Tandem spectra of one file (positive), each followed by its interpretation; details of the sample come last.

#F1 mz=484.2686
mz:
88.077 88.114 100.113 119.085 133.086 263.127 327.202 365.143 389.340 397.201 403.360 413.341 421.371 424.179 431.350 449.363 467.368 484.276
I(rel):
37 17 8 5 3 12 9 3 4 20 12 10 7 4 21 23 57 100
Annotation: Fragments with one fitting formula: 100.113 C6H14N+, 88.077 C4H10NO+. Formula: undetermined. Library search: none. RT 1.1 min.

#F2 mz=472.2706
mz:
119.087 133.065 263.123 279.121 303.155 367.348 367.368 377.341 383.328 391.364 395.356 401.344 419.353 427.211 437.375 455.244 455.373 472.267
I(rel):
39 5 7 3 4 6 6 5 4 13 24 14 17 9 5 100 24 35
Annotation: Mass differences fit NH3 to 455.244. Fragments with one fitting formula: 119.087 C9H11+. Ranked ion formulas (unconfirmed): C27H38NO6+ (score 0.33, explains 38%). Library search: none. RT 1.2 min.

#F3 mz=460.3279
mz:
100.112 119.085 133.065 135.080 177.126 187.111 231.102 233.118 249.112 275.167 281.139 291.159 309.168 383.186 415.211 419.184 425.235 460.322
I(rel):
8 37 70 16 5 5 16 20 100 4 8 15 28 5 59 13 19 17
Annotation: Fragments with one fitting formula: 119.085 C9H11+, 100.112 C6H14N+. Formula: undetermined. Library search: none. RT 1.2 min.

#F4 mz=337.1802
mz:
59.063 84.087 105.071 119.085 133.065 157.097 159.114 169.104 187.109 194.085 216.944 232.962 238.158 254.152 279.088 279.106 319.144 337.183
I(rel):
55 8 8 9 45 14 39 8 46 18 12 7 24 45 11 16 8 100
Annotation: Tentative composition C22H25O3+. RT 1.1 min.

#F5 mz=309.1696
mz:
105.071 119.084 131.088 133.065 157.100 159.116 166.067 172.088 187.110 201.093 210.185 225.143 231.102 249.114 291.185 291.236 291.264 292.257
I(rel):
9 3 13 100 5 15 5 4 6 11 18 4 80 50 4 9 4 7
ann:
[C8H9+] - - [C9H9O+] - - - - - - - - [C14H15O3+ loss of C3H10O2] [C14H17O4+ loss of C3H8O] - - - -
Annotation: Tentative composition C17H25O5+. A better scan would help confirm this. (p = 0.73). RT 1.2 min.

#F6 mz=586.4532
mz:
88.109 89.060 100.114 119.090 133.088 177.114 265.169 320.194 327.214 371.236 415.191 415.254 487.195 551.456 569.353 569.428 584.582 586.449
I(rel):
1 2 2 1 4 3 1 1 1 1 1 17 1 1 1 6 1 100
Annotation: Mass differences fit NH3 to 569.428. Fragments with one fitting formula: 89.060 C4H9O2+. Formula: undetermined. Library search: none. RT 1.2 min.

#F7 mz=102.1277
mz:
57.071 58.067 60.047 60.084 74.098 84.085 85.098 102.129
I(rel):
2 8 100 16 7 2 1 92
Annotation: Tentative composition C6H16N+. RT 1.2 min.

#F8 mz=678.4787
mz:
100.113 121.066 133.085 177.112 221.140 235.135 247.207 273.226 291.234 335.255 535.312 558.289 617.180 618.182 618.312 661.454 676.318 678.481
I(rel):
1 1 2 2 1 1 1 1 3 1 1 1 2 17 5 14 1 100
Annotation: Tentative composition C35H68NO11+. RT 1.3 min.

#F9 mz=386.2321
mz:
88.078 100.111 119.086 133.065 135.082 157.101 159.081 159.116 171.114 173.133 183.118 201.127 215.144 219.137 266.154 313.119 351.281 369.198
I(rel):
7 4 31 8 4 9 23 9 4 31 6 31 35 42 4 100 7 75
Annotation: Fragments with one fitting formula: 173.133 C13H17+, 157.101 C12H13+, 119.086 C9H11+. Formula: undetermined. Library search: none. RT 1.1 min.

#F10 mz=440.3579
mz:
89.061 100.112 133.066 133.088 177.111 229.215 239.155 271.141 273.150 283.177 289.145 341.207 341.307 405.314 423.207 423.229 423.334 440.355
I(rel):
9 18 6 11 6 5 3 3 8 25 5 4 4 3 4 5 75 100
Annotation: Mass differences fit NH3 to 423.334. Fragments with one fitting formula: 100.112 C6H14N+. Formula: undetermined. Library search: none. RT 1.1 min.

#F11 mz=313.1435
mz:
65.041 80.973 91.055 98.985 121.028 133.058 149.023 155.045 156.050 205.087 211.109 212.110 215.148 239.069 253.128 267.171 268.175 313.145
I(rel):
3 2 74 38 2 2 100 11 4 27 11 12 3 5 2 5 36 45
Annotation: The ion is C19H21O4+. A better scan would help confirm this. RT 1.1 min.

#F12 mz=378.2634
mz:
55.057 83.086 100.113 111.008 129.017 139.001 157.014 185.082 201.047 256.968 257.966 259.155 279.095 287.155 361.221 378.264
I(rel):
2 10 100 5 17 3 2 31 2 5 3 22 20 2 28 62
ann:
- [C6H11+] [C6H14N+] [C5H3O3+] - - - [C9H13O4+] - - - - - - - [C22H36NO4+ precursor]
Annotation: Ion C22H36NO4+, likely [M+H]+ of C22H35NO4; structure open. Likely class: Benzene and substituted derivatives. A better scan would help confirm this. (p = 0.79). RT 1.1 min.
Possible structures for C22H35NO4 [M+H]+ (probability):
CCCCCCCCOC(=O)c1ccccc1C(=O)OCCN(CC)CC: 14%
none of these: 86%

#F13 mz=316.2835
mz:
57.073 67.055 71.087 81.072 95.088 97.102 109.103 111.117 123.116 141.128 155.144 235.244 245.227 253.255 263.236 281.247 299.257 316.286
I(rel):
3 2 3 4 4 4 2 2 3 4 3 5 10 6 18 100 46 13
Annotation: Tentative composition C18H38NO3+. A better scan would help confirm this. RT 1.1 min.

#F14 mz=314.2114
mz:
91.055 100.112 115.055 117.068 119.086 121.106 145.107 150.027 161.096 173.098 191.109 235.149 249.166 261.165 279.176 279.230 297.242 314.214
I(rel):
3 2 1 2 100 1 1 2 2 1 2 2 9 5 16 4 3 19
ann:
- - - - [C9H11+] - - - - - - - [C19H21+ loss of CH7NO2] [C20H21+ loss of 2 H2O + NH3] [C20H23O+ loss of H2O + NH3] - - [C20H28NO2+ precursor]
Annotation: Ion C20H28NO2+, likely [M+NH4]+ of C20H24O2; structure open. (p = 0.79). RT 1.3 min.

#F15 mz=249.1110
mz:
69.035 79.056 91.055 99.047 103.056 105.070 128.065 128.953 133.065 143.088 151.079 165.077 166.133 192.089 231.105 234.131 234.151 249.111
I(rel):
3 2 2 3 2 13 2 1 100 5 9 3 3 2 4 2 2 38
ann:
- - - - - [C8H9+] - - [C9H9O+] - - - - - - - - [C14H17O4+ precursor]
Annotation: Tentative composition C14H17O4+. A better scan would help confirm this. (p = 0.70). RT 1.3 min.

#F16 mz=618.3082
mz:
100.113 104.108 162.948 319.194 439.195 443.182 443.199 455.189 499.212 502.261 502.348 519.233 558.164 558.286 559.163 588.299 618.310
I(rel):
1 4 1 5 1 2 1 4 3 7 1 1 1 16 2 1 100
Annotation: Mass differences fit C2H4O2 to 558.286. Fragments with one fitting formula: 104.108 C5H14NO+. Formula: undetermined. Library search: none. RT 1.3 min.

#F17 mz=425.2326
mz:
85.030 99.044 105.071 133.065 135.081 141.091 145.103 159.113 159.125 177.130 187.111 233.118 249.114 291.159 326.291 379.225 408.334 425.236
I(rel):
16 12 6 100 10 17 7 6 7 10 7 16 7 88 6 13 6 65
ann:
- [C5H7O2+] - [C9H9O+] [C9H11O+] [C8H13O2+] - - - - - [C14H17O3+] - [C17H23O4+] - - - [C26H33O5+ precursor]
Annotation: Tentative composition C26H33O5+. A better scan would help confirm this. (p = 0.70). RT 1.2 min.

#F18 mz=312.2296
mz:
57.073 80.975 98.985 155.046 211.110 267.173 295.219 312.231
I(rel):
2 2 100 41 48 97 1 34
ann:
- - [H4O4P+] [C4H12O4P+] [C8H20O4P+] [C12H28O4P+ loss of C2H7N] - [C14H35NO4P+ precursor]
Annotation: Ion C14H35NO4P+, likely [M+NH4]+ of C14H31O4P; structure open. Likely class: Organic phosphoric acids and derivatives. (p = 0.71). RT 1.0 min.
Possible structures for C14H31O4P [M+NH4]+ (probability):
dibutyl hexyl phosphate, CCCCCCOP(=O)(OCCCC)OCCCC: 11%
butyl ethyl octyl phosphate, CCCCCCCCOP(=O)(OCC)OCCCC: 4%
none of these: 85%

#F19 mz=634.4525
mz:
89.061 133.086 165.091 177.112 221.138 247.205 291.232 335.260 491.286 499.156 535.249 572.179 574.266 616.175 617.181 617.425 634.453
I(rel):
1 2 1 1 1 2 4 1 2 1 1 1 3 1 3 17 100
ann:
[C4H9O2+] [C6H13O3+] - [C8H17O4+] - [C17H27O+] [C19H31O2+] [C21H35O3+] [C24H43O10+] - - - - - - [C33H61O10+ loss of NH3] [C33H64NO10+ precursor]
Annotation: [M+NH4]+ of C33H60O10; best candidate, uncertain: Nonoxynol-9, CCCCCCCCCc1ccc(OCCOCCOCCOCCOCCOCCOCCOCCOCCO)cc1. Likely class: Phenol ethers. (p = 0.63). RT 1.3 min.
Possible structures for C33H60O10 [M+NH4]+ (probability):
Nonoxynol-9, CCCCCCCCCc1ccc(OCCOCCOCCOCCOCCOCCOCCOCCOCCO)cc1: 63%
CCC(C)CCC(CC)c1ccc(OCCOCCOCCOCCOCCOCCOCCOCCOCCO)cc1: 7%
CCC(C)CC(C)(CC)c1ccc(OCCOCCOCCOCCOCCOCCOCCOCCOCCO)cc1: 6%
CCCCCCC(C)(C)c1ccc(OCCOCCOCCOCCOCCOCCOCCOCCOCCO)cc1: 4%
none of these: 20%

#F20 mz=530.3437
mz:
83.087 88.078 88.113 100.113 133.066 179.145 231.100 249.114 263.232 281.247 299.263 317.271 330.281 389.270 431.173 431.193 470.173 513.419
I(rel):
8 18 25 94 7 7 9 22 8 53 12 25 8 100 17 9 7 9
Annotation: Fragments with one fitting formula: 100.113 C6H14N+, 88.113 C5H14N+. Formula: undetermined. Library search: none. RT 1.3 min.

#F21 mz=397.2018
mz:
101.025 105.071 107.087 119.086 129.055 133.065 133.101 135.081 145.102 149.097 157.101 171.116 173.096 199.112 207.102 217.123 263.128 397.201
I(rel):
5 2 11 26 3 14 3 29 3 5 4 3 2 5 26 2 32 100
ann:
[C4H5O3+] - - [C9H11+] [C6H9O3+] [C9H9O+] [C10H13+] [C9H11O+] [C11H13+] [C10H13O+] [C12H13+] - [C12H13O+] [C14H15O+] [C12H15O3+] [C14H17O2+] [C15H19O4+] [C24H29O5+ precursor]
Annotation: Tentative composition C24H29O5+. (p = 0.58). RT 1.1 min.
Possible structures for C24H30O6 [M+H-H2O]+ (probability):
Dimethyldibenzylidene sorbitol, Cc1ccc(C2OC3COC(c4ccc(C)c(C)c4)OC3C(C(O)CO)O2)cc1C: 10%
Cc1cc(C)cc(C2OC3COC(c4cc(C)cc(C)c4)OC3C(C(O)CO)O2)c1: 3%
none of these: 87%

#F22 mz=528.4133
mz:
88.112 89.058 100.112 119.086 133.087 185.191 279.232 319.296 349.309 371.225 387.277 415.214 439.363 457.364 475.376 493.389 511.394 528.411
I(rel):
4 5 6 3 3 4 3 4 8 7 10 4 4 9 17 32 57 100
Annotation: Tentative composition C26H58NO9+. A better scan would help confirm this. RT 1.2 min.

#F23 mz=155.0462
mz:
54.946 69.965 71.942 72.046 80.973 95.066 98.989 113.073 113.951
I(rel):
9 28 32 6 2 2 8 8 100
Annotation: Likely inorganic or metal-containing ion. (p = 0.80). RT 1.1 min.

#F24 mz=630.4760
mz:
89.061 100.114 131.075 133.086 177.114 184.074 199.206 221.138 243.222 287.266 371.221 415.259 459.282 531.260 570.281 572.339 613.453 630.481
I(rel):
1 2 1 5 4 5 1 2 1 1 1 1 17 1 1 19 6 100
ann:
[C4H9O2+] - - [C6H13O3+] - [C9H12O4+•] - [C10H21O5+] - - - - [C20H43O11+] - - - [C31H65O11+ loss of NH3] [C31H68NO11+ precursor]
Annotation: Ion C31H68NO11+, likely [M+NH4]+ of C31H64O11; structure open. Likely class: Organooxygen compounds. (p = 0.74). RT 1.2 min.
Possible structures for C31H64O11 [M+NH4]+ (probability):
CCCCCCCCCCCOCCOCCOCCOCCOCCOCCOCCOCCOCCOCCO: 48%
CCCCCC(CCCCC)OCCOCCOCCOCCOCCOCCOCCOCCOCCOCCO: 3%
none of these: 49%

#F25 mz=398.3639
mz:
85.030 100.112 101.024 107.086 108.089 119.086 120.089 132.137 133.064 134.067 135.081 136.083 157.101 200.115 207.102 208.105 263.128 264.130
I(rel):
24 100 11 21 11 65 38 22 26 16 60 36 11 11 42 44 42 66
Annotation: The ion is C24H48NO3+. A better scan would help confirm this. RT 1.1 min.

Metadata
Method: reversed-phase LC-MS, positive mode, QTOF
Run type: pooled QC
Dataset: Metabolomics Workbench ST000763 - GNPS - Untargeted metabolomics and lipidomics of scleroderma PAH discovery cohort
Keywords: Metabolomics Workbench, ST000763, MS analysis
